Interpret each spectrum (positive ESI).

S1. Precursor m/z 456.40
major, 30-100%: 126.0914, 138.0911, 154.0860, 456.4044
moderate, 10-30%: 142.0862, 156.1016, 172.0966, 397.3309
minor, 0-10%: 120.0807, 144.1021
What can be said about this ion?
Small ions: 172.0966 C8H14NO3+, 156.1016 C8H14NO2+, 154.0860 C8H12NO2+, 144.1021 C7H14NO2+, 142.0862 C7H12NO2+, 138.0911 C8H12NO+, 126.0914 C7H12NO+, 120.0807 C8H10N+. tR 6.3 min.

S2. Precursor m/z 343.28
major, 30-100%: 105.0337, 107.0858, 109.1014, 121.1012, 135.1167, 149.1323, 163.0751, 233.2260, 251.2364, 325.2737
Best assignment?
Small ions: 135.1167 C10H15+, 121.1012 C9H13+, 109.1014 C8H13+, 107.0858 C8H11+. tR 6.3 min.

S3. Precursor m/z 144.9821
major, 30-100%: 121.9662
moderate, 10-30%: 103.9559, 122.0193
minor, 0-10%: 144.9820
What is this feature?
Likely inorganic or metal-containing ion. tR 6.4 min.

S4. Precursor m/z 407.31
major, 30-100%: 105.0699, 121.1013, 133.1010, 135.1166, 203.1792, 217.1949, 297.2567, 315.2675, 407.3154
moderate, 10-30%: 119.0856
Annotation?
Small ions: 135.1166 C10H15+, 133.1010 C10H13+, 121.1013 C9H13+, 119.0856 C9H11+, 105.0699 C8H9+. tR 6.6 min.

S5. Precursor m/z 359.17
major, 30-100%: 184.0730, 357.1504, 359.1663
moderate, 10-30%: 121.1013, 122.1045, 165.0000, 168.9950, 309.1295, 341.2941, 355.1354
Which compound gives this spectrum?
Small ions: 121.1013 C9H13+. tR 6.6 min.

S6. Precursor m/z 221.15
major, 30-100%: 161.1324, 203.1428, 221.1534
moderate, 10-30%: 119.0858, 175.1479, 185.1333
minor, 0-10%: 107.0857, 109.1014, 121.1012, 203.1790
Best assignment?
Small ions: 109.1014 C8H13+. tR 6.6 min.

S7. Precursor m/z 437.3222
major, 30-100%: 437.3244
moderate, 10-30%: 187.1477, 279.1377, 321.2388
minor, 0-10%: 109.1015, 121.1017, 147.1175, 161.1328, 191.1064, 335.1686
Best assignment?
Small ions: 161.1328 C12H17+, 121.1017 C9H13+, 109.1015 C8H13+. tR 6.6 min.

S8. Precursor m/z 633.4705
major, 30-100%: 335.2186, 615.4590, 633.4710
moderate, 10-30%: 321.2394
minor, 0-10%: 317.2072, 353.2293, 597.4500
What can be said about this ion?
Not annotated. tR 6.6 min.

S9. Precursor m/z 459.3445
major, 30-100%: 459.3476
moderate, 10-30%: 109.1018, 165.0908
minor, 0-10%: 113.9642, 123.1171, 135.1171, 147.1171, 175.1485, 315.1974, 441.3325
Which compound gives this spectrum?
Small ions: 147.1171 C11H15+, 135.1171 C10H15+, 123.1171 C9H15+, 109.1018 C8H13+. tR 6.6 min.

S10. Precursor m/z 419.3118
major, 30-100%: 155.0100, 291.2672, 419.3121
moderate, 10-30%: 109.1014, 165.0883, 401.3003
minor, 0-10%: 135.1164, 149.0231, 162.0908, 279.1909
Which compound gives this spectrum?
Small ions: 135.1164 C10H15+, 109.1014 C8H13+. tR 6.7 min.

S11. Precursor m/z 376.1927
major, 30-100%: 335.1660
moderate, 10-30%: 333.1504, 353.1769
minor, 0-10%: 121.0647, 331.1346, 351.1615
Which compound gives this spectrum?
Unknown. tR 6.7 min.

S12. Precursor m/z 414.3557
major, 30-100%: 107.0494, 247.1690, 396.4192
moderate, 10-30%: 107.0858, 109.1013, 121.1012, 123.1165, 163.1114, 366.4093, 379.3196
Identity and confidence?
Small ions: 123.1165 C9H15+, 121.1012 C9H13+, 109.1013 C8H13+, 107.0858 C8H11+, 107.0494 C7H7O+. tR 6.7 min.

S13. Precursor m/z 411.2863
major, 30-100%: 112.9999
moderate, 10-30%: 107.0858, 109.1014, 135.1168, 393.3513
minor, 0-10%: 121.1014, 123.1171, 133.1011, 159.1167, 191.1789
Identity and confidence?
Small ions: 159.1167 C12H15+, 135.1168 C10H15+, 133.1011 C10H13+, 123.1171 C9H15+, 121.1014 C9H13+, 109.1014 C8H13+, 107.0858 C8H11+. tR 6.9 min.

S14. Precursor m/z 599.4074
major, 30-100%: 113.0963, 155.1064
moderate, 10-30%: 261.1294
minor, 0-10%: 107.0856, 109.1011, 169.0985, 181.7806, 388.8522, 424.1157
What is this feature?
Small ions: 155.1064 C9H15O2+, 113.0963 C7H13O+. tR 7.0 min.

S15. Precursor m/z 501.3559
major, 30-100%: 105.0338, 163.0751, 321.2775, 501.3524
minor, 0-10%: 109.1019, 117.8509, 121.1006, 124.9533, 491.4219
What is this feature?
No confident match or formula. tR 7.2 min.

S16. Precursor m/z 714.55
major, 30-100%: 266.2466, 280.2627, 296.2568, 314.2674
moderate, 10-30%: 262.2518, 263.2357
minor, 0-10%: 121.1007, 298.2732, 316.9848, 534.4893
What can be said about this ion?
Small ions: 121.1007 C9H13+. tR 7.3 min.

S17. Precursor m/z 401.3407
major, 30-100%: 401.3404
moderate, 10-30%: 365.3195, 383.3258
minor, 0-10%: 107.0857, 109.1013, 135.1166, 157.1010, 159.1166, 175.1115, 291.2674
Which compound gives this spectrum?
Small ions: 159.1166 C12H15+, 157.1010 C12H13+, 135.1166 C10H15+, 109.1013 C8H13+, 107.0857 C8H11+. tR 7.4 min.

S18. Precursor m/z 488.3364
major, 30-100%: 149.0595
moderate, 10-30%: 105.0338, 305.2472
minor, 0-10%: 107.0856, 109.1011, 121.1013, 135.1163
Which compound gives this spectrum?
Small ions: 135.1163 C10H15+, 121.1013 C9H13+, 109.1011 C8H13+, 107.0856 C8H11+. tR 7.4 min.

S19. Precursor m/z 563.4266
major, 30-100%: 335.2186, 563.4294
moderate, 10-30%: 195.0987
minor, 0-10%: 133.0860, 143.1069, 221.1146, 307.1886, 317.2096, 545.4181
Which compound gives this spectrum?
Unassigned. tR 7.5 min.

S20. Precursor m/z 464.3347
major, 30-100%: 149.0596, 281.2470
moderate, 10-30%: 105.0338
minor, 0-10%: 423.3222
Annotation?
No confident match or formula. tR 7.6 min.

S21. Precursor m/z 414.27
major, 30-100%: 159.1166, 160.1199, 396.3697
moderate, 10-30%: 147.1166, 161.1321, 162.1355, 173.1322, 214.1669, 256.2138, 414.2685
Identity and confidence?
Small ions: 173.1322 C13H17+, 161.1321 C12H17+, 159.1166 C12H15+, 147.1166 C11H15+. tR 7.6 min.

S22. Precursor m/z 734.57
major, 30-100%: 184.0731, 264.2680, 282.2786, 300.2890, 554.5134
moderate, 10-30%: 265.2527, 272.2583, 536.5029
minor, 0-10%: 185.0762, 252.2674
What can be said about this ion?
No confident match or formula. tR 7.8 min.

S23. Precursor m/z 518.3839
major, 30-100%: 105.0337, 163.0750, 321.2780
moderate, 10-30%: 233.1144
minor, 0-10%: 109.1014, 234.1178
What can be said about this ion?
Small ions: 109.1014 C8H13+. tR 8.1 min.

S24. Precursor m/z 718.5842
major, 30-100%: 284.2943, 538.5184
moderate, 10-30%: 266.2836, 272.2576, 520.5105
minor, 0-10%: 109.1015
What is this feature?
No annotation. tR 8.2 min.

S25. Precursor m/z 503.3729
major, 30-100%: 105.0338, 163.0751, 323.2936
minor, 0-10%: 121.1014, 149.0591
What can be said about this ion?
Not annotated. tR 8.3 min.

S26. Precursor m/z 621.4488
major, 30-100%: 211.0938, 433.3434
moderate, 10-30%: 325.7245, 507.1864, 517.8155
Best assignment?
Tentative composition C35H64NaO7+. What was isolated is the M+2 isotope of that ion. tR 8.3 min.

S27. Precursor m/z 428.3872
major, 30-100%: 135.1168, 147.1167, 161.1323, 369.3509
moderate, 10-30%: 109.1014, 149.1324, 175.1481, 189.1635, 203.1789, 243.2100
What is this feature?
Small ions: 161.1323 C12H17+, 149.1324 C11H17+, 147.1167 C11H15+, 135.1168 C10H15+, 109.1014 C8H13+. tR 8.5 min.

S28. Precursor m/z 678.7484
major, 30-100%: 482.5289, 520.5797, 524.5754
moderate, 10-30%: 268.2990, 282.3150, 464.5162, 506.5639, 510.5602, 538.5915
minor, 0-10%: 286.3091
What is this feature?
No confident match or formula. tR 8.9 min.

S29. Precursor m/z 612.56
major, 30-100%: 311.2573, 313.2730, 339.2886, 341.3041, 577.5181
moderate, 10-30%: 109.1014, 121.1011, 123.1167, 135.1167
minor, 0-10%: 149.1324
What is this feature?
Small ions: 149.1324 C11H17+, 135.1167 C10H15+, 123.1167 C9H15+, 121.1011 C9H13+, 109.1014 C8H13+. tR 9.4 min.

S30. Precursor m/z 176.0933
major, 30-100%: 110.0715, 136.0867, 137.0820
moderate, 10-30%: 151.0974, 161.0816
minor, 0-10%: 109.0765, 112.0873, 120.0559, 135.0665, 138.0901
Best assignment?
Small ions: 135.0665 C6H7N4+. tR 9.4 min.

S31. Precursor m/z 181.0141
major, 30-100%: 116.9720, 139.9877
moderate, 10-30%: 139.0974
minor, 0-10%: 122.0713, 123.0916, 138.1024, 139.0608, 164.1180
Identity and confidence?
Likely nickel adduct ion: NiC6H9N3+. tR 9.9 min.

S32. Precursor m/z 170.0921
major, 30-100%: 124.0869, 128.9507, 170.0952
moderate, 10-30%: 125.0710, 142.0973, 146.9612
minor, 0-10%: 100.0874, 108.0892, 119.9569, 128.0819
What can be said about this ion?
Small ions: 142.0973 C6H12N3O+, 128.0819 C5H10N3O+, 125.0710 C6H9N2O+, 124.0869 C6H10N3+. tR 11.3 min.

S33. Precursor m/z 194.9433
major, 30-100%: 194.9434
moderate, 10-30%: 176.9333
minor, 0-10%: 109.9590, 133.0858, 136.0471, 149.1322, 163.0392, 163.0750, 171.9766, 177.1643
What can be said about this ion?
Not annotated. tR 11.8 min.

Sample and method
The study covers: Homo sapiens, Felis catus
Mass spectrometer: qExactive
Preparation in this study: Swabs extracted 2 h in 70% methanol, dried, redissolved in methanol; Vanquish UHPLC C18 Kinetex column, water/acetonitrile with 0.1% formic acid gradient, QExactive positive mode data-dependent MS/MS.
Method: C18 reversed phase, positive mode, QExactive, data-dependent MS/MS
Extract: 70% methanol swab extract
Project: Fermentation Festival Samples GNPS
